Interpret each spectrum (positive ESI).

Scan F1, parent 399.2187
119.085,100% C9H11+
135.082,12% C9H11O+
311.125,7%
323.142,6%
399.221,5% precursor
What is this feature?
Best ion formula, uncertain: C24H31O5+. Confidence 0.67. Observed at 21.2 min.

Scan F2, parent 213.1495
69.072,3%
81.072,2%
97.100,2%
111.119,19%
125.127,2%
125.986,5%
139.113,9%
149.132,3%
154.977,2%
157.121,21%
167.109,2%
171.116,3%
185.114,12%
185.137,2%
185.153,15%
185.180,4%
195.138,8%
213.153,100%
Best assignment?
Small ions: 81.072 C6H9+, 69.072 C5H9+. No confident formula. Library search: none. Observed at 21.2 min.

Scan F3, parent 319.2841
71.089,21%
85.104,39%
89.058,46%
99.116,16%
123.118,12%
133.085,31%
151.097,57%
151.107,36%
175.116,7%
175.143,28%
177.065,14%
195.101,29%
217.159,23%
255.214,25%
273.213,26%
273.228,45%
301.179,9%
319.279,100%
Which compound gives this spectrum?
[M+H]+ of C18H38O4; a weak lead is Triethylene Glycol Monododecyl Ether, CCCCCCCCCCCCOCCOCCOCCO or something close to it. Observed at 21.6 min.

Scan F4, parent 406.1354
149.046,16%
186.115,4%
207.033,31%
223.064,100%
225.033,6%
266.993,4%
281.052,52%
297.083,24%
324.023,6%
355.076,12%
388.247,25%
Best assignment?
Likely siloxane background ion. Confidence 0.95. Observed at 21.3 min.

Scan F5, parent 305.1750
157.100,10%
185.132,10% C14H17+
189.127,5% C13H17O+
213.128,42% C15H17O+
217.155,4%
219.175,9% C15H23O+
241.123,63% C16H17O2+
245.152,4%
263.200,100%
273.151,20% C17H21O3+
287.197,6%
Annotation?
Best ion formula, uncertain: C18H25O4+. This scan alone may not settle the call. Confidence 0.74. Observed at 21.2 min.

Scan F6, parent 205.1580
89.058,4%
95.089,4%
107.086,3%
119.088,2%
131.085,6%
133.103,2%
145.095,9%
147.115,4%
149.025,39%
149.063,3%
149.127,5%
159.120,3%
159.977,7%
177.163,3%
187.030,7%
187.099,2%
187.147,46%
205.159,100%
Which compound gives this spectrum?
The ion is C14H21O+. This scan alone may not settle the call. Observed at 21.4 min.

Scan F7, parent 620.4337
89.059,14% C4H9O2+
133.086,39% C6H13O3+
147.079,9%
165.091,12% C10H13O2+
177.113,21% C8H17O4+
209.117,10% C12H17O3+
211.136,9%
221.141,11%
233.190,25% C16H25O+
265.169,10%
277.217,85% C18H29O2+
309.198,11%
321.239,17%
491.290,47% C24H43O10+
559.362,7%
559.390,7% C30H55O9+
603.409,100% C32H59O10+
620.439,77% precursor
Identity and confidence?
[M+NH4]+ of C32H58O10; best candidate, uncertain: Igepal CA, CC(C)(C)CC(C)(C)c1ccc(OCCOCCOCCOCCOCCOCCOCCOCCOCCO)cc1. Likely class: Benzene and substituted derivatives. Confidence 0.55. Observed at 21.5 min.
Chance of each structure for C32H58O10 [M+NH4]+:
  55% Igepal CA, CC(C)(C)CC(C)(C)c1ccc(OCCOCCOCCOCCOCCOCCOCCOCCOCCO)cc1
  13% CCCCCCCCc1ccc(OCCOCCOCCOCCOCCOCCOCCOCCOCCO)cc1
  32% other

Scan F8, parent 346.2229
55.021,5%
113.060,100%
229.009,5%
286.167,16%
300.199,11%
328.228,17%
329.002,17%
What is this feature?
Formula candidates: C17H32NO6+ 0.32. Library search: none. Observed at 21.4 min.

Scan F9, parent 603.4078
57.073,5%
89.061,29% C4H9O2+
121.067,10%
133.089,44%
147.079,11%
149.098,7%
163.107,7%
165.091,18% C10H13O2+
177.110,19%
209.109,6%
209.124,7%
233.187,25%
233.201,28%
275.234,5%
277.216,100% C18H29O2+
279.168,7%
321.243,30% C20H33O3+
603.405,19%
Which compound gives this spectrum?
Best ion formula, uncertain: C32H59O10+. Another ion of the same compound would help confirm this. Confidence 0.80. Observed at 21.5 min.

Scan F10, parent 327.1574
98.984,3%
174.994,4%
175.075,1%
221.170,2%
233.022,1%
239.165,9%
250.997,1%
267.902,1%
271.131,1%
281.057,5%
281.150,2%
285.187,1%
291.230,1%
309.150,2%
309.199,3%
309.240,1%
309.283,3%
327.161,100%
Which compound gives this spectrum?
The ion is C18H24NaO4+. Another ion of the same compound would help confirm this. Observed at 21.3 min.

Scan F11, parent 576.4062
89.061,11% C4H9O2+ (*CCOCCO)
133.088,26% C6H13O3+ (*CCOCCOCCO)
147.079,5%
165.090,11% C10H13O2+
177.111,16% C8H17O4+ (*CCOCCOCCOCCO)
191.108,5% C12H15O2+
209.120,12% C12H17O3+
221.137,8%
233.190,19% C16H25O+ (*CCOc1ccc(C(C)(C)CC(C)(C)C)cc1)
235.134,5% C14H19O3+
253.143,5% C14H21O4+
259.221,5%
277.219,64% C18H29O2+ (*CCOCCOc1ccc(C(C)(C)CC(C)(C)C)cc1)
321.237,16%
447.260,54% C22H39O9+ (*c1ccc(OCCOCCOCCOCCOCCOCCOCCOCCO)cc1)
515.349,9%
559.389,100% C30H55O9+
576.399,41%
Annotation?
[M+NH4]+ of C30H54O9, probably Anapoe-X-114, CC(C)(C)CC(C)(C)c1ccc(OCCOCCOCCOCCOCCOCCOCCOCCO)cc1. Likely class: Benzene and substituted derivatives. Confidence 0.71. Observed at 21.5 min.
Chance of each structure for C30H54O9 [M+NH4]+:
  71% Anapoe-X-114, CC(C)(C)CC(C)(C)c1ccc(OCCOCCOCCOCCOCCOCCOCCOCCO)cc1
  4% CCCCCCCCc1ccc(OCCOCCOCCOCCOCCOCCOCCOCCO)cc1
  25% other

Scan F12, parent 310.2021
97.065,6% C6H9O+
191.113,5%
209.114,15%
221.157,7%
225.109,5%
265.181,100% C16H25O3+
293.174,11% C17H25O4+
310.201,50% precursor
What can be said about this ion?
The ion is C17H28NO4+. This scan alone may not settle the call. Confidence 0.97. Observed at 21.3 min.

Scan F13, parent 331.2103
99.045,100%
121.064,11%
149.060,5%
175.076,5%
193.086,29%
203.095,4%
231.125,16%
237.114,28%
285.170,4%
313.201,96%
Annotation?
Losses from the precursor: H2O to 313.201. Formula candidates: C18H27N4O2+ 0.45. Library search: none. Observed at 21.5 min.

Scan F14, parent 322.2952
71.089,7%
89.061,11%
133.087,14%
151.097,45% C6H15O4+
188.983,23%
234.017,12%
266.062,9%
287.176,7%
305.269,100% C17H37O4+
Best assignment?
Best ion formula, uncertain: C17H40NO4+. Another ion of the same compound would help confirm this. Confidence 0.73. Observed at 21.6 min.

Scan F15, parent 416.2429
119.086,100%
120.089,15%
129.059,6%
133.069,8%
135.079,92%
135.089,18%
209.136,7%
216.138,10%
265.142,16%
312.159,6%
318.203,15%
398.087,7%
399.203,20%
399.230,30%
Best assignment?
Best ion formula, uncertain: C24H34NO5+. This scan alone may not settle the call. Observed at 21.2 min.

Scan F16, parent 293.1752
149.023,4% C8H5O3+
159.118,4% C12H15+
177.094,4%
181.046,6%
181.056,4%
191.111,15%
193.139,5%
195.101,5% C11H15O3+
209.116,21% C12H17O3+
219.102,16% C13H15O3+
219.164,11%
235.171,5% C15H23O2+
237.112,100% C13H17O4+
247.058,5%
247.210,6%
257.190,9%
275.207,5%
Best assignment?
Best ion formula, uncertain: C17H25O4+. This scan alone may not settle the call. Confidence 0.72. Observed at 21.2 min.

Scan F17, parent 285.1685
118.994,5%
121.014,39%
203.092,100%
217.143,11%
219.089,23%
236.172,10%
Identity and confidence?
Formula candidates: C15H25O5+ 0.50. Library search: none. Observed at 21.5 min.

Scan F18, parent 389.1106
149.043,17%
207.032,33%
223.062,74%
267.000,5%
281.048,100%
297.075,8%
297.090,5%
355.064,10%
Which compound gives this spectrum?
Likely siloxane background ion. Confidence 0.95. Observed at 21.3 min.

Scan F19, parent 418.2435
113.062,100% C6H9O2+
185.082,13% C9H13O4+
185.095,5%
337.115,9%
What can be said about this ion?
Ion C20H36NO8+, likely [M+NH4]+ of C20H32O8; structure open. Confidence 0.81. Observed at 21.6 min.

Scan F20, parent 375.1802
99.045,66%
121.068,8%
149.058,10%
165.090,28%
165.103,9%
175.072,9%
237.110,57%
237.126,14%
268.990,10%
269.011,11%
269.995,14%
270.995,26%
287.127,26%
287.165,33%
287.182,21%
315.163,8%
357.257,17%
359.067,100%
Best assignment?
Best ion formula, uncertain: C21H27O6+. Observed at 21.5 min.

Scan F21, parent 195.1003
135.114,3%
149.023,12%
149.067,5%
153.055,2% C8H9O3+
163.050,2%
163.077,26% C10H11O2+
177.092,51% C11H13O2+
177.128,3%
177.165,18%
195.102,100% precursor
What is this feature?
Best ion formula, uncertain: C11H15O3+. Confidence 0.61. Observed at 21.5 min.

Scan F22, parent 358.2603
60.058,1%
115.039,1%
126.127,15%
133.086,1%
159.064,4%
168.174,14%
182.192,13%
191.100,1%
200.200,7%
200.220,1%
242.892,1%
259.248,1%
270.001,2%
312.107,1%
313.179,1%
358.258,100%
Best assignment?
Small ions: 168.174 C11H22N+, 126.127 C8H16N+. No confident formula. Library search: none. Observed at 21.4 min.

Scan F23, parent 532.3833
89.062,6%
133.086,17%
165.088,7%
165.098,4%
177.110,9%
209.121,15%
211.139,7%
221.138,7%
233.180,5%
233.192,9% C16H25O+
277.217,35% C18H29O2+
321.237,10%
359.205,7% C18H31O7+
403.232,69% C20H35O8+
513.698,4%
515.354,100%
532.383,25% precursor
What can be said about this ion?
The ion is C28H54NO8+. Likely class: Benzene and substituted derivatives. Confidence 1.00. Observed at 21.6 min.

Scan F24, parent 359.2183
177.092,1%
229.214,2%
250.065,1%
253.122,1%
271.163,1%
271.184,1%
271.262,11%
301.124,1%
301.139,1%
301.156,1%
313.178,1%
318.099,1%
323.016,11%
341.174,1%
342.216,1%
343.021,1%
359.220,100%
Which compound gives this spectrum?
Best ion formula, uncertain: C20H32NaO4+. Another ion of the same compound would help confirm this. Observed at 21.2 min.

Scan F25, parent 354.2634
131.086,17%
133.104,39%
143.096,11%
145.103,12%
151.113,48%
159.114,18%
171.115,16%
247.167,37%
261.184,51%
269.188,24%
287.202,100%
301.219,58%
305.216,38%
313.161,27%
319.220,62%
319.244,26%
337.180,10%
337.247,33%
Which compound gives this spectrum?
Best ion formula, uncertain: C20H36NO4+. Another ion of the same compound would help confirm this. Observed at 21.2 min.

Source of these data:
MS platform: TripleTOF 5600
Study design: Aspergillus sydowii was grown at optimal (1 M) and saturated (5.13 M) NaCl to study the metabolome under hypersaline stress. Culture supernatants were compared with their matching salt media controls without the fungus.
Sample: run type: pooled QC; method: TripleTOF 5600+ positive, Phenyl-Hexyl nanoLC
Project: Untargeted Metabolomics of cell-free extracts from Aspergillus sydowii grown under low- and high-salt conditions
